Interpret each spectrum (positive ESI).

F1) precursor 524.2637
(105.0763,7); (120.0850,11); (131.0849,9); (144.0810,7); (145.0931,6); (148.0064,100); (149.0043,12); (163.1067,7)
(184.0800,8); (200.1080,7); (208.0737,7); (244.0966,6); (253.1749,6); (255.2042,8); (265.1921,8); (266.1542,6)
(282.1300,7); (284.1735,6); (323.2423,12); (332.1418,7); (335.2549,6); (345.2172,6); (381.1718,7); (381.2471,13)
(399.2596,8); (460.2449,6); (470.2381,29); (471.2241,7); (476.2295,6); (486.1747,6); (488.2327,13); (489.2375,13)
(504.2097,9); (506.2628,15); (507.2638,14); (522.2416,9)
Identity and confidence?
Tentative composition C25H43NNaO7S+. tR 4.0 min.
Fragment ions: 120.0850 C5H14NS+; 144.0810 C10H10N+; 148.0064 C4H6NO3S+; 149.0043 C6H6NaOS+; 184.0800 C9H14NOS+; 284.1735 C11H26NO7+; 335.2549 C19H36NaO3+; 399.2596 C22H39O4S+

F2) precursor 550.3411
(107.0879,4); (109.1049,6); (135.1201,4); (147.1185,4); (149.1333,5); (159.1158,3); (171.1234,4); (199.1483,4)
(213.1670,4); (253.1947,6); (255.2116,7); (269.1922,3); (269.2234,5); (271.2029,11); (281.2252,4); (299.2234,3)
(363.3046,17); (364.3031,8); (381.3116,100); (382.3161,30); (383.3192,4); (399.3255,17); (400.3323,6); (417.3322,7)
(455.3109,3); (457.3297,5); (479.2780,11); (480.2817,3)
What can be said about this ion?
Composition C27H52NO8S+; not identified further. tR 5.0 min.

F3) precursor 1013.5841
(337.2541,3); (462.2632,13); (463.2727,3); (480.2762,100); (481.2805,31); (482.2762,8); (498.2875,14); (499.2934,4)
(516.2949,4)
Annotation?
Tentative composition C52H89N2O13S2+. This ion alone may not settle the call. tR 4.3 min.
Fragment ions: 462.2632 C29H36NO4+

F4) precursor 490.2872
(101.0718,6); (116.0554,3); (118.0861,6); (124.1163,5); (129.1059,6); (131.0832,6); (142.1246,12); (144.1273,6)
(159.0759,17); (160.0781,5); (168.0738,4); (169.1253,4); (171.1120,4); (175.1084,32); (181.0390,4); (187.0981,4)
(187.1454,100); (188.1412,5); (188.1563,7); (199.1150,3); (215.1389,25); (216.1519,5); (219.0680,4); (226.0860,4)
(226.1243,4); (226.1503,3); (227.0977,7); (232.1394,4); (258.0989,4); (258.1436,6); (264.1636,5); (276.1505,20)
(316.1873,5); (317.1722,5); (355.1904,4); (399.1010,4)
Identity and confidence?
Fragments with one fitting formula: 118.0861 C5H12NO2+, 101.0718 C4H9N2O+. tR 2.6 min.

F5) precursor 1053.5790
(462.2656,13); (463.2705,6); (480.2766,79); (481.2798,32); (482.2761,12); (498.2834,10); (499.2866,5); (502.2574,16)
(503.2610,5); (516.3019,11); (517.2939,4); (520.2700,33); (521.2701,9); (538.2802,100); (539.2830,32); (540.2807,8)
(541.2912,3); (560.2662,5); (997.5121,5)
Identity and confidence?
Composition C52H90N2NaO14S2+; not identified further. Much of the strong signal is not assigned to this ion. tR 4.3 min.

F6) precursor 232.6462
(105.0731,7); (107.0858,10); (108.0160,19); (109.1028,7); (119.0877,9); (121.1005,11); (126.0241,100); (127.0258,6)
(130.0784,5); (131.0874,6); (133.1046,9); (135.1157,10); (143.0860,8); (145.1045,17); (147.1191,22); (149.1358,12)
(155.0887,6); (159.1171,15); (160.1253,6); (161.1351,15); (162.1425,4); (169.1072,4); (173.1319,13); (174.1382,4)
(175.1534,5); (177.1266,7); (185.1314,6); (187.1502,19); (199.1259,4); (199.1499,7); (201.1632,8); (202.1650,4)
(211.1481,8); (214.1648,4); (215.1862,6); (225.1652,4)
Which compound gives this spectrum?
Unassigned. tR 4.5 min.

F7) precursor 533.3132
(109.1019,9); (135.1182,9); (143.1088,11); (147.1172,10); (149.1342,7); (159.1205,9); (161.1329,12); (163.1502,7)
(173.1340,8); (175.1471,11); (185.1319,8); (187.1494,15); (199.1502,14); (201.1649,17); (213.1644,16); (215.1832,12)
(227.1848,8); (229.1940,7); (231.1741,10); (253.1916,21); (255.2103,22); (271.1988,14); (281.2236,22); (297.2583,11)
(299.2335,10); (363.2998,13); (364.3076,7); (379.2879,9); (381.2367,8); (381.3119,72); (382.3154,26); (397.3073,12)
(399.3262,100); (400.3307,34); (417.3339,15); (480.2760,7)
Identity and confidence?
Composition C27H49O8S+; not identified further. A better scan would help confirm this. tR 4.8 min.

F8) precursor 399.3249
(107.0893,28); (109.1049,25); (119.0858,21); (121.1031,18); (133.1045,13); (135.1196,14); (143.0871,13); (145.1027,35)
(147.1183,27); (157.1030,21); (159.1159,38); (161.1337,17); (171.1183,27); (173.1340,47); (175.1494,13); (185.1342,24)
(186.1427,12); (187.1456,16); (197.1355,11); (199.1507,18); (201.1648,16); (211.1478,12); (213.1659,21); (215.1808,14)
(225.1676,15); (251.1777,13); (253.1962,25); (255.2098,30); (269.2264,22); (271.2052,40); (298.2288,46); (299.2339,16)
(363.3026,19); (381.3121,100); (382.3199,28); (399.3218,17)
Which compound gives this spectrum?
Composition C27H43O2+; not identified further. Class: Steroids and steroid derivatives. May be an in-source fragment. tR 5.0 min.
Fragment ions: 119.0858 C9H11+; 143.0871 C11H11+; 145.1027 C11H13+; 147.1183 C11H15+; 157.1030 C12H13+; 159.1159 C12H15+; 161.1337 C12H17+; 171.1183 C13H15+; 173.1340 C13H17+; 175.1494 C13H19+; 185.1342 C14H17+; 201.1648 C15H21+; 211.1478 C16H19+; 213.1659 C16H21+; 215.1808 C16H23+; 253.1962 C19H25+; 255.2098 C19H27+; 269.2264 C20H29+; 271.2052 C19H27O+; 363.3026 C27H39+

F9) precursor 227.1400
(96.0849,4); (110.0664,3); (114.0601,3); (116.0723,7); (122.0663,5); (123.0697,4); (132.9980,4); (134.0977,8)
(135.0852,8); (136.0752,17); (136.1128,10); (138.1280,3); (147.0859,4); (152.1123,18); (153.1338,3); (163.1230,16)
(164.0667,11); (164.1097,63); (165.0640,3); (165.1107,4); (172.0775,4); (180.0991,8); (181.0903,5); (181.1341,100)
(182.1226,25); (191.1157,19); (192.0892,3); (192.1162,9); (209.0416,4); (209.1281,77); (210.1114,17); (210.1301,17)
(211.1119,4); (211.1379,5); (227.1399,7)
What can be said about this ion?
Likely formula C11H18N2O3 ([M+H]+, ion C11H19N2O3+). A better scan would help confirm this. tR 1.4 min.
Fragment ions: 116.0723 C5H10NO2+; 134.0977 C9H12N+; 136.0752 C8H10NO+; 136.1128 C9H14N+; 163.1230 C10H15N2+; 181.1341 C10H17N2O+; 209.1281 C11H17N2O2+; 210.1114 C11H16NO3+; 227.1399 C11H19N2O3+ precursor
Ranked candidates for C11H18N2O3 [M+H]+: cyclo(2-Hydroxy-Pro-Leu), CC(C)CC1NC(=O)C2(O)CCCN2C1=O: 6%; Staphyloamide A, CCC(C)C1NC(=O)C2(O)CCCN2C1=O: 5%; not listed: 89%

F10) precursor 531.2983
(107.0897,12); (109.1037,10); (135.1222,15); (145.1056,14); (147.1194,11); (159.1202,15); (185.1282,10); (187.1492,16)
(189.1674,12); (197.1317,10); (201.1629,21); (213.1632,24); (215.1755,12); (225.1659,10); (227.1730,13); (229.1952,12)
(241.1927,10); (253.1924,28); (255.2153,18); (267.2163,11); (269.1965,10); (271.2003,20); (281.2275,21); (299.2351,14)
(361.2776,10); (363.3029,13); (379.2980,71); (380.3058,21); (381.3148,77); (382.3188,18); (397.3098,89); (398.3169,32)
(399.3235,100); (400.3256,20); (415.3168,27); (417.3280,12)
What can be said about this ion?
Composition C27H47O8S+; not identified further. Much of the strong signal is not assigned to this ion. tR 4.8 min.

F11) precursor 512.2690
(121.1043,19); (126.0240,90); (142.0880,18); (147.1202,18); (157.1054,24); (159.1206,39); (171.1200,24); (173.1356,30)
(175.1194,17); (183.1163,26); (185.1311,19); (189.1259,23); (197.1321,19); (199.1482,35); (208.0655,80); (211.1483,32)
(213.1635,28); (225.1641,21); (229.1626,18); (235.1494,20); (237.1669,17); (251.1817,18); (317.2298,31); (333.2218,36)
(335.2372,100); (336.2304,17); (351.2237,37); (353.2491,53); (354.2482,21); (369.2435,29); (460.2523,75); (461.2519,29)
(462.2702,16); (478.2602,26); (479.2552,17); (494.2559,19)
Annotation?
Tentative composition C26H42NO7S+. tR 3.8 min.
Fragment ions: 142.0880 C7H12NO2+; 147.1202 C8H19S+; 157.1054 C9H17S+; 159.1206 C9H19S+; 171.1200 C10H19S+; 173.1356 C10H21S+; 183.1163 C14H15+; 197.1321 C15H17+; 199.1482 C15H19+; 208.0655 C7H14NO4S+; 211.1483 C16H19+; 213.1635 C16H21+; 225.1641 C17H21+; 229.1626 C13H25OS+; 235.1494 C18H19+; 237.1669 C15H25S+; 333.2218 C24H29O+; 335.2372 C24H31O+; 461.2519 C26H37O7+; 494.2559 C26H40NO6S+

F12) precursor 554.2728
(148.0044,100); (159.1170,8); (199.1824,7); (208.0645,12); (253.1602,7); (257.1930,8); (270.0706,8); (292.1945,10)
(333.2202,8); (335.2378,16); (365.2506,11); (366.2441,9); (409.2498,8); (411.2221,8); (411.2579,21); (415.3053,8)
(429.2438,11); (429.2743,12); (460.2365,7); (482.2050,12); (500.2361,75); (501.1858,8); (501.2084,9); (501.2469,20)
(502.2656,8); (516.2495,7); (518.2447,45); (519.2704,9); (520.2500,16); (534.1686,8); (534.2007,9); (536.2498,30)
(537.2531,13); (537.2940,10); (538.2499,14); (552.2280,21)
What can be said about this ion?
Tentative composition C26H45NNaO8S+. tR 4.0 min.
Fragment ions: 159.1170 C12H15+; 208.0645 C7H14NO4S+; 292.1945 C14H30NO3S+; 501.2469 C23H42NaO8S+; 538.2499 C25H41NNaO8S+

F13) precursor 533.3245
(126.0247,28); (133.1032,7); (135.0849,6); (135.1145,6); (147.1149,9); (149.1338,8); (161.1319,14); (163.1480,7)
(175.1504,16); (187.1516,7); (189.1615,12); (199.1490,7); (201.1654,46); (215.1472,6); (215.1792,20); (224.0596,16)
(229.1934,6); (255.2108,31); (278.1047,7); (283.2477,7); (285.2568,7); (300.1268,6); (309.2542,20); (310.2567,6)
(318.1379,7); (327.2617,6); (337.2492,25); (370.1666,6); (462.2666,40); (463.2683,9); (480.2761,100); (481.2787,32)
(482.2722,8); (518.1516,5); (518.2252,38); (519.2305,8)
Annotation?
Tentatively CC(CC(O)C(=O)NCCS(=O)(=O)O)C1CCC2C3C(O)CC4CC(O)CCC4(C)C3CCC12C (C26H45NO7S, [M+NH4]+). tR 4.2 min.
Fragment ions: 135.0849 C6H15OS+; 135.1145 C5H15N2O2+; 149.1338 C11H17+; 161.1319 C12H17+; 163.1480 C12H19+; 175.1504 C10H23S+; 187.1516 C11H23S+; 189.1615 C9H21N2O2+; 199.1490 C15H19+; 201.1654 C15H21+; 215.1472 C12H23OS+; 215.1792 C16H23+; 224.0596 C7H14NO5S+; 229.1934 C12H25N2O2+; 255.2108 C19H27+; 283.2477 C18H35S+; 300.1268 C14H22NO4S+; 309.2542 C18H33N2O2+; 318.1379 C14H24NO5S+; 337.2492 C19H33N2O3+; 462.2666 C26H40NO4S+; 480.2761 C26H42NO5S+
Ranked candidates for C26H45NO7S [M+NH4]+: CC(CC(O)C(=O)NCCS(=O)(=O)O)C1CCC2C3C(O)CC4CC(O)CCC4(C)C3CCC12C: 58%; CC(O)(CCC(=O)NCCS(=O)(=O)O)C1CCC2C3C(O)CC4CC(O)CCC4(C)C3CCC21C (in silico): 3%; not listed: 39%

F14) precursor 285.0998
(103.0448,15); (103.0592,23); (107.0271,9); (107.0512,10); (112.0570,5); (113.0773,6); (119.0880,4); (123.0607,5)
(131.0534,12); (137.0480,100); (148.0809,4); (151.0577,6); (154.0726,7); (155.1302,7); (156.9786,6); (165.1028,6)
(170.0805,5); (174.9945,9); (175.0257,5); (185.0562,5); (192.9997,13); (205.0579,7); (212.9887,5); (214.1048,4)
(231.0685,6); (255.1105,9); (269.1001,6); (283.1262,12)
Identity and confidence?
Likely formula C14H12N4O3 ([M+H]+, ion C14H13N4O3+). A better scan would help confirm this. tR 2.8 min.

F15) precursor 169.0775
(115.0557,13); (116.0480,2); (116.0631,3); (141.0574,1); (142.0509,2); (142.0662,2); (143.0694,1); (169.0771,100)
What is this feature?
Likely formula C11H8N2 ([M+H]+, ion C11H9N2+). tR 2.6 min.
Fragment ions: 115.0557 C9H7+; 142.0662 C10H8N+; 169.0771 C11H9N2+ precursor

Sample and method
Source given for the study: animalia
Instrument: maXis
Preparation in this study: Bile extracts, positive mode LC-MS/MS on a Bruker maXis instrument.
Method: positive mode LC-MS/MS, maXis
Material: bile
Dataset: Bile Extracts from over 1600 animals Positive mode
Keywords: Bile Acids, Animals, Bile Salts
MassIVE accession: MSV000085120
